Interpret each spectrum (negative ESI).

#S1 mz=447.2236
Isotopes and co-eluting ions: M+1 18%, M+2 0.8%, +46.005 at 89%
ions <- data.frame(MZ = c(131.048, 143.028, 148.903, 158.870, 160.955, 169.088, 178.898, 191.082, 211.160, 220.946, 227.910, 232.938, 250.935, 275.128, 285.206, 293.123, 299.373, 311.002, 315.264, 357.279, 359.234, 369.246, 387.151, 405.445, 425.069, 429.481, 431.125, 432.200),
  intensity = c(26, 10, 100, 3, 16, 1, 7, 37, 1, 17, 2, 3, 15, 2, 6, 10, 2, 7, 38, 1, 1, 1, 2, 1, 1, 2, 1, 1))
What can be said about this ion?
Best ion formula, uncertain: C21H35O10-. This scan alone may not settle the call. Much of the strong signal is not assigned to this ion. Elutes at 3196 s. Energy setting: 35.

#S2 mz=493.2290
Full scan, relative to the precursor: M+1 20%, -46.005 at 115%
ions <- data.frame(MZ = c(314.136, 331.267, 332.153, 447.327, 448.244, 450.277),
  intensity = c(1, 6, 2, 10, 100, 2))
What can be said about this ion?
Best ion formula, uncertain: C22H37O12-. Another ion of the same compound would help confirm this. Much of the strong signal is not assigned to this ion. Elutes at 3202 s. Energy setting: 35.

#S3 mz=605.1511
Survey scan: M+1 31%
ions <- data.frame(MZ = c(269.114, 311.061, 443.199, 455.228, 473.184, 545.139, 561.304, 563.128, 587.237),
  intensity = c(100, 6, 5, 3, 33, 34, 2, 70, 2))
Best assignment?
Best ion formula, uncertain: C28H29O15-. This scan alone may not settle the call. Much of the strong signal is not assigned to this ion. Elutes at 3205 s. Energy setting: 35.

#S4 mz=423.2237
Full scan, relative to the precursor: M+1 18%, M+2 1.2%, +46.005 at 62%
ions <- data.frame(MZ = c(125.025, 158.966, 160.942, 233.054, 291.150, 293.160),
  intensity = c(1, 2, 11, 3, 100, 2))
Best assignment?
Best ion formula, uncertain: C19H35O10-. Another ion of the same compound would help confirm this. Much of the strong signal is not assigned to this ion. Elutes at 3227 s. Energy setting: 35.

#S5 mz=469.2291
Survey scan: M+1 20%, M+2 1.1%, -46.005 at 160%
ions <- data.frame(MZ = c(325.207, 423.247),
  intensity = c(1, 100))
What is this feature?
Best ion formula, uncertain: C20H37O12-. This scan alone may not settle the call. Much of the strong signal is not assigned to this ion. Elutes at 3228 s. Energy setting: 35.

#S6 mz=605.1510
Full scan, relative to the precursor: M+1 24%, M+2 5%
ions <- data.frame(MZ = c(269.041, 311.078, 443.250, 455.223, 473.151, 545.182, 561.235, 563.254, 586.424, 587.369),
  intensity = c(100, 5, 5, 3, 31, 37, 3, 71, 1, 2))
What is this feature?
Best ion formula, uncertain: C28H29O15-. This scan alone may not settle the call. Much of the strong signal is not assigned to this ion. Elutes at 3228 s. Energy setting: 35.

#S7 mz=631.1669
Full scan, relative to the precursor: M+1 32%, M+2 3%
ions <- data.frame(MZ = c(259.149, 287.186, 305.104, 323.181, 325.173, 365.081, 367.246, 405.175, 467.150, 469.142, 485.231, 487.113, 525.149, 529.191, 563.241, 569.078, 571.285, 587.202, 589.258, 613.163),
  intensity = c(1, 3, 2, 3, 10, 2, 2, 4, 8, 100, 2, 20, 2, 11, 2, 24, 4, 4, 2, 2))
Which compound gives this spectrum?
Best ion formula, uncertain: C30H31O15-. Much of the strong signal is not assigned to this ion. Elutes at 3236 s. Energy setting: 35.

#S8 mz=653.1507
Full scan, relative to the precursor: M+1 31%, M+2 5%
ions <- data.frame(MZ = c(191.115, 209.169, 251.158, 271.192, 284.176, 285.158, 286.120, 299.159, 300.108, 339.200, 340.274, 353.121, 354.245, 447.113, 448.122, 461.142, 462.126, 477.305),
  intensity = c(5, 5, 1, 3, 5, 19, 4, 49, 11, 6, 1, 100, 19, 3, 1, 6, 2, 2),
  ion = c("C6H15N4O3-", NA, NA, NA, NA, NA, NA, NA, NA, NA, NA, NA, NA, NA, NA, NA, NA, NA))
What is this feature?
Best ion formula, uncertain: C32H28F3N4O4S2-. This scan alone may not settle the call. Estimated probability 0.73. Elutes at 3248 s. Energy setting: 35.
Structure candidates for C32H29F3N4O4S2 [M-H]-, most likely first: CCCCc1nn(-c2ccccc2C(F)(F)F)c(=O)n1Cc1ccc(-c2ccccc2S(=O)(=O)NC(=O)c2sccc2C)cc1 (0.11); CCCCc1nn(-c2ccccc2C(F)(F)F)c(=O)n1Cc1ccc(-c2ccccc2S(=O)(=O)NC(=O)c2ccc(C)s2)cc1 (0.08); something else (0.81)

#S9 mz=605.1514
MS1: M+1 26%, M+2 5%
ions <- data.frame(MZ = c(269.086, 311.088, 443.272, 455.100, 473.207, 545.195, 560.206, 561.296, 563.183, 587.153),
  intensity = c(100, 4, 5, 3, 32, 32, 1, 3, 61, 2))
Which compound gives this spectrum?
Best ion formula, uncertain: C28H29O15-. This scan alone may not settle the call. Much of the strong signal is not assigned to this ion. Elutes at 3256 s. Energy setting: 35.

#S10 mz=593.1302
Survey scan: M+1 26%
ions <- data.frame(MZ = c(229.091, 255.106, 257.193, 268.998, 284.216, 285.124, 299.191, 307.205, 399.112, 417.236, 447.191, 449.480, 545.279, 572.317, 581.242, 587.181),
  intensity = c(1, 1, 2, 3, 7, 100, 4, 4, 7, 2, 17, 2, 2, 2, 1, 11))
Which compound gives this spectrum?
Best ion formula, uncertain: C30H24F3N4O2S2-. Another ion of the same compound would help confirm this. Elutes at 3265 s. Energy setting: 35.

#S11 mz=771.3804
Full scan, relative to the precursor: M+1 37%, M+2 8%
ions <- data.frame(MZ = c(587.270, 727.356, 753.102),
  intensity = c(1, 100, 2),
  ion = c(NA, "C36H55O15- loss of C2H4O", NA))
Which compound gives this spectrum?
Best ion formula, uncertain: C38H59O16-. This scan alone may not settle the call. Estimated probability 0.90. Elutes at 3273 s. Energy setting: 35.

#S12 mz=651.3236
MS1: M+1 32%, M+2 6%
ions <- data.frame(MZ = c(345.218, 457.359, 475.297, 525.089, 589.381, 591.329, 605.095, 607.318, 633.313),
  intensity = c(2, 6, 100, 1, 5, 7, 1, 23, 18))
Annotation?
Mass differences fit H2O to 633.313. Formula candidates: C37H45F2N2O6- 0.50; C38H46F3N2O2S- 0.50. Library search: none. Elutes at 3274 s. Energy setting: 35.

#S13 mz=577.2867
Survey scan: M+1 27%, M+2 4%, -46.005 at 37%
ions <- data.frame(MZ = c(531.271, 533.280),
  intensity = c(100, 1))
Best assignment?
The ion is C27H45O13-. This scan alone may not settle the call. Much of the strong signal is not assigned to this ion. Elutes at 3282 s. Energy setting: 35.

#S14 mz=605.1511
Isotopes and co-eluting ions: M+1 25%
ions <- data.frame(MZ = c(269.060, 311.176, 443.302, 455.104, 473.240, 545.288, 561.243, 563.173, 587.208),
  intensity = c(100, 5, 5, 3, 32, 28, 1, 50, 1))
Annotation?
Best ion formula, uncertain: C28H29O15-. This scan alone may not settle the call. Much of the strong signal is not assigned to this ion. Elutes at 3286 s. Energy setting: 35.

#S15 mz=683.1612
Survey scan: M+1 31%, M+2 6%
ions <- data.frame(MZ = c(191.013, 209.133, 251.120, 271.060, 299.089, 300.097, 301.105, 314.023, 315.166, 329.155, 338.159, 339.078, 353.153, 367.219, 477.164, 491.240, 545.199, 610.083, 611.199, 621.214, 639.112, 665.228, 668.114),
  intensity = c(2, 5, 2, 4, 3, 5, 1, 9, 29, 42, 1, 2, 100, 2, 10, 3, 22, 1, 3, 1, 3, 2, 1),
  ion = c(NA, "C16H17-", NA, NA, NA, NA, NA, NA, NA, "C23H21O2-", NA, NA, "C25H21O2-", NA, NA, NA, NA, NA, NA, NA, NA, NA, NA))
Which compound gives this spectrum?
Best ion formula, uncertain: C33H31O16-. This scan alone may not settle the call. Estimated probability 0.69. Elutes at 3295 s. Energy setting: 35.

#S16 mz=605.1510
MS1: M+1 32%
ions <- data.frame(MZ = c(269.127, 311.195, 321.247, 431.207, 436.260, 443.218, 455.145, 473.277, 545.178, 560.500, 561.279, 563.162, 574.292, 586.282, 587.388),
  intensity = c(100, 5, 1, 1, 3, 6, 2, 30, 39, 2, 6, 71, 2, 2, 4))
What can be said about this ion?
The ion is C28H29O15-. This scan alone may not settle the call. Much of the strong signal is not assigned to this ion. Elutes at 3310 s. Energy setting: 35.

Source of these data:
Listed for the study as a whole: Petroselinum crispum, blank sample
MS platform: LTQ-FT (Thermo Fisher Scientific)
This injection: treatment: greenhouse grown, 15N labeled; tissue: shoot; organism: Petroselinum crispum; cultivar: Paramount
Dataset: LC-MS analysis of parsley
Repository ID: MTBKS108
